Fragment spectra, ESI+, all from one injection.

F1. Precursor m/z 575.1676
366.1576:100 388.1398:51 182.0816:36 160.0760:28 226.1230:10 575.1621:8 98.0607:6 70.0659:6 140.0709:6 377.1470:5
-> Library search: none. No formula scored well. Small ions: 140.0709 C7H10NO2+, 98.0607 C5H8NO+. It comes off at 9.1 min.

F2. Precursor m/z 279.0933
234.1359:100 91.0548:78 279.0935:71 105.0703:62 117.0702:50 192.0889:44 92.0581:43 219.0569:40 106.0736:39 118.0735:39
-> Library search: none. No formula scored well. It comes off at 9.0 min.

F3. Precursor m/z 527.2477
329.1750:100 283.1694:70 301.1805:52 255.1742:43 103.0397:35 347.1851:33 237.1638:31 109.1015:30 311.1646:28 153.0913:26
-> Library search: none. No formula scored well. Losses from the precursor: C6H12O6 to 347.1851. Small ions: 109.1015 C8H13+, 103.0397 C4H7O3+. It comes off at 9.1 min.

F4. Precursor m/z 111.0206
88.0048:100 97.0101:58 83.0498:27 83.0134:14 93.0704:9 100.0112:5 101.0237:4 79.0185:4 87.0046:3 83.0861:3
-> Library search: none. No formula scored well. Small ions: 83.0134 C4H3O2+. It comes off at 9.2 min.

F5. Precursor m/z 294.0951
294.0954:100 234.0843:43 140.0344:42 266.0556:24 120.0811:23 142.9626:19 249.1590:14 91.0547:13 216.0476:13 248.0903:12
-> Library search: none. No formula scored well. Losses from the precursor: CH2O2 to 248.0903. Small ions: 140.0344 C6H6NO3+, 120.0811 C8H10N+, 91.0547 C7H7+. Often a marker: 120.0811 (phenylalanine immonium), 91.0547 (benzyl or tropylium); isomers are possible. It comes off at 9.1 min.

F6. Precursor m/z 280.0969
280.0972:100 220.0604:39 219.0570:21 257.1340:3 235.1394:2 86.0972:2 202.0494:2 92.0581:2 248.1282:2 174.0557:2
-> Ion formula probably C18H16OP+. What was isolated is the M+1 isotope of that ion. It comes off at 9.1 min.

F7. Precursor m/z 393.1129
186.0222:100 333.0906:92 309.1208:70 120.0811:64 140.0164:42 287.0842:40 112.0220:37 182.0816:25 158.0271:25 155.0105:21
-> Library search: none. No formula scored well. Small ions: 120.0811 C8H10N+. Often a marker: 120.0811 (phenylalanine immonium); isomers are possible. It comes off at 9.0 min.

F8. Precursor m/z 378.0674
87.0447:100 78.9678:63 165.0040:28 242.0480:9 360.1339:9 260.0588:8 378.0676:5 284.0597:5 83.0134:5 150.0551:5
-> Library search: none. Formula candidates: C14H20NO7S2+ 0.09. Small ions: 87.0447 C4H7O2+. It comes off at 9.1 min.

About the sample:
MS platform: Q Exactive
Study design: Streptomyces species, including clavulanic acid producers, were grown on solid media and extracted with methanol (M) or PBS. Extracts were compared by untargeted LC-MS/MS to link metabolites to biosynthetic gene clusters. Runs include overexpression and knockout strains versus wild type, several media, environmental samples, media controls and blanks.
Run type: blank
Title: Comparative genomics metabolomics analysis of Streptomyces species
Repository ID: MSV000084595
